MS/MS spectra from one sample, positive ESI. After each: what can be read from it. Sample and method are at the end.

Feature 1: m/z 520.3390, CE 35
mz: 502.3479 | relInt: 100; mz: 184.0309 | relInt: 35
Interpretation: Tentative composition C26H51NO7P+. A better scan would help confirm this. Much of the strong signal is not assigned to this ion. tR 4940 s.

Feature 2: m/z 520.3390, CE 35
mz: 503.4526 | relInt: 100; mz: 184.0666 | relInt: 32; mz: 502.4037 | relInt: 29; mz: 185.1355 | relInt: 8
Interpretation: Tentative composition C26H51NO7P+. A better scan would help confirm this. Much of the strong signal is not assigned to this ion. tR 4941 s.

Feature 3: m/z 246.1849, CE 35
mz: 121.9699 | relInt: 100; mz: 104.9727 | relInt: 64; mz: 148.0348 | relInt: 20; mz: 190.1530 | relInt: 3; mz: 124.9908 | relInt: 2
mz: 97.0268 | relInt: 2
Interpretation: Ion formula C16H24NO+; adduct and structure open. A better scan would help confirm this. Much of the strong signal is not assigned to this ion. tR 4942 s.

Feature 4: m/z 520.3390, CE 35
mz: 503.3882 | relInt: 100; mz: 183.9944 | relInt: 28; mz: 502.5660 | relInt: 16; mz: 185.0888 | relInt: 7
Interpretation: Tentative composition C26H51NO7P+. Much of the strong signal is not assigned to this ion. tR 4943 s.

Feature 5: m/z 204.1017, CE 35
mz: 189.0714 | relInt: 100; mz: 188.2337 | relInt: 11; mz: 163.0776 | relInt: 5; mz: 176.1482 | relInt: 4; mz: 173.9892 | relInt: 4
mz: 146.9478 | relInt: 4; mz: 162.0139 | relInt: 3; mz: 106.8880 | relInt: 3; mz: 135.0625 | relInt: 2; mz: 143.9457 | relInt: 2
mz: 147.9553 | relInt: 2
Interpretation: Ion formula C12H14NO2+; adduct and structure open. A better scan would help confirm this. Much of the strong signal is not assigned to this ion. tR 4944 s.

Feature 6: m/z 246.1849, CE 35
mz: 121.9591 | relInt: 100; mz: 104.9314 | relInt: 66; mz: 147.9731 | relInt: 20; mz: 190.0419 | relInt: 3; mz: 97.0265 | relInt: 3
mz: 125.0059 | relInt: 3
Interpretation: Ion formula C16H24NO+; adduct and structure open. A better scan would help confirm this. Much of the strong signal is not assigned to this ion. tR 4944 s.

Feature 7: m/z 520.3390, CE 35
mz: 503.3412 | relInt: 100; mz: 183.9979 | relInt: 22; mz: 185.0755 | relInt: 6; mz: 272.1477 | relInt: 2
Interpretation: Tentative composition C26H51NO7P+. A better scan would help confirm this. tR 4945 s.

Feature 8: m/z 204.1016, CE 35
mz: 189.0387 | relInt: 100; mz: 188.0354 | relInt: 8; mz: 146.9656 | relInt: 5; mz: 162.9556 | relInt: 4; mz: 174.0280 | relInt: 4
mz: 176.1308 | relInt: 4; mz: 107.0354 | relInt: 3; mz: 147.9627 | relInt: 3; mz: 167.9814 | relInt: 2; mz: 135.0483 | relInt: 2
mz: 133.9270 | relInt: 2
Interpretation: Ion formula C12H14NO2+; adduct and structure open. A better scan would help confirm this. Much of the strong signal is not assigned to this ion. tR 4945 s.

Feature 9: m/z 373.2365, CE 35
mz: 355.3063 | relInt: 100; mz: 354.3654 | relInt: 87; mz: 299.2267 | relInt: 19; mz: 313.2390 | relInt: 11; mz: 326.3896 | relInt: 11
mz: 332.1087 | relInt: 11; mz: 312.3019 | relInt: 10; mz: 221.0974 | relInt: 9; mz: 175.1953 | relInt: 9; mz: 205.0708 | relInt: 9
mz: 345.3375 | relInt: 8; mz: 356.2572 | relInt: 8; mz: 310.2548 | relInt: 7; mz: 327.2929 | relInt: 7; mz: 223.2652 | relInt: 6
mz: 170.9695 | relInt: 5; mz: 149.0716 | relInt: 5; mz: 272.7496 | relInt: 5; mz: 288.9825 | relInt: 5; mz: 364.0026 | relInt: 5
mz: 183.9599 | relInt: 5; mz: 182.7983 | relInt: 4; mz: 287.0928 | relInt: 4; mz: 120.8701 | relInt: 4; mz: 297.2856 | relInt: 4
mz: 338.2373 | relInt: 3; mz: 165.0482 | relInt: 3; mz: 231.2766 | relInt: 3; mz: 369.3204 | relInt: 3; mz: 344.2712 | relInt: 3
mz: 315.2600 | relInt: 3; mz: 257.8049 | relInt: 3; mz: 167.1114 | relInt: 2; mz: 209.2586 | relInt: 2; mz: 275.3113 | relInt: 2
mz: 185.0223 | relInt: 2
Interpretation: Ion formula C23H33O4+; adduct and structure open. A better scan would help confirm this. Much of the strong signal is not assigned to this ion. tR 4948 s.

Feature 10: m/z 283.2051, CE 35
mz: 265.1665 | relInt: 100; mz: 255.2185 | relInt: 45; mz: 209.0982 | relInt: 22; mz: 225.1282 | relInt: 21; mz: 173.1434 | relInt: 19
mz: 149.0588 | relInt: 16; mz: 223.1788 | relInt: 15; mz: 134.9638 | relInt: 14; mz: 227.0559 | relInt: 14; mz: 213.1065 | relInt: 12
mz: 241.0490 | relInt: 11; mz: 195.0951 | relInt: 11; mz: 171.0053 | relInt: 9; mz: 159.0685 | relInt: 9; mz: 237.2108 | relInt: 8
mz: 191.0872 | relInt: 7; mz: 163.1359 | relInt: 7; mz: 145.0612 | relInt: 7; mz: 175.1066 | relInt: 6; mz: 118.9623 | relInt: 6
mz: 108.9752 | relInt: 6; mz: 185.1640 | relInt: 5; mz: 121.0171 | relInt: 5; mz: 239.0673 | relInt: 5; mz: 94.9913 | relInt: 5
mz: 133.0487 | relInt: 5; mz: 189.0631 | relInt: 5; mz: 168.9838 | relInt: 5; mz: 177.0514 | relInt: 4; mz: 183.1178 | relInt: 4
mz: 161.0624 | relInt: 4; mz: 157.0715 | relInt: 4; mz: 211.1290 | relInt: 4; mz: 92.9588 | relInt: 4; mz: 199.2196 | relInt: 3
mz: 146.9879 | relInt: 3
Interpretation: Tentative composition C20H27O+. A better scan would help confirm this. Much of the strong signal is not assigned to this ion. tR 4948 s.

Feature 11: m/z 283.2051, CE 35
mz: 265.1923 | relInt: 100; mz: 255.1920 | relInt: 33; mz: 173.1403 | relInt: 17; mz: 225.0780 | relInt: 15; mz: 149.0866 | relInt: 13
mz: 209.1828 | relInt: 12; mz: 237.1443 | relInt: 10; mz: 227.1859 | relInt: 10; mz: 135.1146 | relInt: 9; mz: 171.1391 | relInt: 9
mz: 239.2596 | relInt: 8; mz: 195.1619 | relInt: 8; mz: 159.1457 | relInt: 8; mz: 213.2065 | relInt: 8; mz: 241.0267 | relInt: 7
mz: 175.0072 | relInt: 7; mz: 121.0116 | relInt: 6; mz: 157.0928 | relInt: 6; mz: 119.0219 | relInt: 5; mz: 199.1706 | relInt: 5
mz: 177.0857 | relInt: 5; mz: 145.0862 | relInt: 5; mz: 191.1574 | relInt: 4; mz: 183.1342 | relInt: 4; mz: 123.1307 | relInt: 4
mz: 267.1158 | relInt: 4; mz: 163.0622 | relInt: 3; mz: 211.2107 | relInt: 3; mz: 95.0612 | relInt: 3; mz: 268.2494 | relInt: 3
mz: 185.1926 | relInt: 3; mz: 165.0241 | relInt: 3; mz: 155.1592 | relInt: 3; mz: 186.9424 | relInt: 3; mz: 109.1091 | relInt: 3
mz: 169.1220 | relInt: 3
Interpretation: Tentative composition C20H27O+. A better scan would help confirm this. Much of the strong signal is not assigned to this ion. tR 4951 s.

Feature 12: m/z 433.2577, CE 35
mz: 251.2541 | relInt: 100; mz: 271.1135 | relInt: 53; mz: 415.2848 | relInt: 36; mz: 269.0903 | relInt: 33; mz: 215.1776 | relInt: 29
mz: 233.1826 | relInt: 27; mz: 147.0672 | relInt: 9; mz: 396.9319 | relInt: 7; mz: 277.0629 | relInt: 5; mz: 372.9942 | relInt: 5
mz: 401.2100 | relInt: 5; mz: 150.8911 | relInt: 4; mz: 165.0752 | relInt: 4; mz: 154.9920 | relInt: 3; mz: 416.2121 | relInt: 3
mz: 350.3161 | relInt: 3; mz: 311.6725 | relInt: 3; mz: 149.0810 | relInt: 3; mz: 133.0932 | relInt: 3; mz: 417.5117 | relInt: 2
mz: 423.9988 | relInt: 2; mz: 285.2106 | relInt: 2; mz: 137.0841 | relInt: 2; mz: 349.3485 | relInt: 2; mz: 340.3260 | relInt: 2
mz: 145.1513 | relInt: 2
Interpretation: Ion formula C25H37O6+; adduct and structure open. A better scan would help confirm this. Much of the strong signal is not assigned to this ion. tR 4952 s.

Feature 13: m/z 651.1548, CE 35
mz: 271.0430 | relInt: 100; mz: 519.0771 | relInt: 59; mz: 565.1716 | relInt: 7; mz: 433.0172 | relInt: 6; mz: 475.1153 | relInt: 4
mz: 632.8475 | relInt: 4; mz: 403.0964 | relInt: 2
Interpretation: Ion formula C29H31O17+; adduct and structure open. A better scan would help confirm this. tR 4952 s.

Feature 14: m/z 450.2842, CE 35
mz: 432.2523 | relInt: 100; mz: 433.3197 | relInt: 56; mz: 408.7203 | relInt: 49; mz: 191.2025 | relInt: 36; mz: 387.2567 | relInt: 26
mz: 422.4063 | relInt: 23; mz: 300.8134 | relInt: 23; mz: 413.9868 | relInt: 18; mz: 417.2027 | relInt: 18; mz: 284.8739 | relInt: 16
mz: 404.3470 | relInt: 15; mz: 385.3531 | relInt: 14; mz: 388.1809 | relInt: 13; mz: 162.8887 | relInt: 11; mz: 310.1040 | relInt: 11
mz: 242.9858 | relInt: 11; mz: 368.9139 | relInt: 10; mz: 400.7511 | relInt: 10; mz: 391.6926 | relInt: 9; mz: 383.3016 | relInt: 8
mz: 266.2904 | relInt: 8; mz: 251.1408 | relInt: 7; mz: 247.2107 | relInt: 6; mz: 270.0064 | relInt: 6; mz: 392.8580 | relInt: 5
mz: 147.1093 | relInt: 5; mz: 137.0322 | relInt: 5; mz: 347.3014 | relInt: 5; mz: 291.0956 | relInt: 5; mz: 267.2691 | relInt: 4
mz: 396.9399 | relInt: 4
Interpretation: Tentative composition C25H40NO6+. This ion alone may not settle the call. Much of the strong signal is not assigned to this ion. tR 4952 s.

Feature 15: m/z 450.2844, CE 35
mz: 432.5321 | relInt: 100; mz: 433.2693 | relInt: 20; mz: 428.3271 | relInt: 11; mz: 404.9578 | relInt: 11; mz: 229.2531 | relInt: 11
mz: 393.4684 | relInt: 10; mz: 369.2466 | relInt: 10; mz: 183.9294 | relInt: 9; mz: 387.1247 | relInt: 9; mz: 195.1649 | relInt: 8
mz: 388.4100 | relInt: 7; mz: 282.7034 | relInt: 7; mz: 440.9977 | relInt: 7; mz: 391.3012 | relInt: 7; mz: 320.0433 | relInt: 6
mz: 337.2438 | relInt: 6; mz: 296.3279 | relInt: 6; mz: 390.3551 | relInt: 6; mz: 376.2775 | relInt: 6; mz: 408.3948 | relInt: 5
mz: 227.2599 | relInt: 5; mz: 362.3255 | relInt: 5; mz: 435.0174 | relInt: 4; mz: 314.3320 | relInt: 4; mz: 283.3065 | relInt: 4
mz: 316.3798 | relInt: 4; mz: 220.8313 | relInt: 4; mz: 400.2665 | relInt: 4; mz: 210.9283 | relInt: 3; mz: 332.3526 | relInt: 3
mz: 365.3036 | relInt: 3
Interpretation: Ion formula C25H40NO6+; adduct and structure open. This ion alone may not settle the call. Much of the strong signal is not assigned to this ion. tR 4954 s.

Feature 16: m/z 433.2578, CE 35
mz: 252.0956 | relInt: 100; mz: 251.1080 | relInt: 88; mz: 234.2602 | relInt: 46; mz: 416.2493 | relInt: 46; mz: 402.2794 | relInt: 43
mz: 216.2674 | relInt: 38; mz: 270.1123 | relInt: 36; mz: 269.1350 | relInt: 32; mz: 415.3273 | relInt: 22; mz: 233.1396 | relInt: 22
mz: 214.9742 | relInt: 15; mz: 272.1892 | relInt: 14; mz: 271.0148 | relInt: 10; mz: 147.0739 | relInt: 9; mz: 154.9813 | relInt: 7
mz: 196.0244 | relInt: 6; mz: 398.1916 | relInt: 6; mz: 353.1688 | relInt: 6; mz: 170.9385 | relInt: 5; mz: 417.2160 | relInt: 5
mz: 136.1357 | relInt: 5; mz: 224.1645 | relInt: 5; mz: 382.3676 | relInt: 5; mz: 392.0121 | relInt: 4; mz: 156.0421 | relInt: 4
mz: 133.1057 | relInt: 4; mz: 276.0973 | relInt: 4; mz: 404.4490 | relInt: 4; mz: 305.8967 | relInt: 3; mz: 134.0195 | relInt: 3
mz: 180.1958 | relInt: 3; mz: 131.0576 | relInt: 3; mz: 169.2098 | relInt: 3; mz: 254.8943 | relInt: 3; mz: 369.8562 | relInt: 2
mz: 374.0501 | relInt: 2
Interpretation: Ion formula C25H37O6+; adduct and structure open. A better scan would help confirm this. Much of the strong signal is not assigned to this ion. tR 4957 s.

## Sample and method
Listed for the study as a whole: Petroselinum crispum, blank sample
Instrument: LTQ-FT (Thermo Fisher Scientific)
Sample metadata: cultivar: Paramount; tissue: shoot; treatment: greenhouse grown, 34S labeled; organism: Petroselinum crispum
Study: LC-MS analysis of parsley
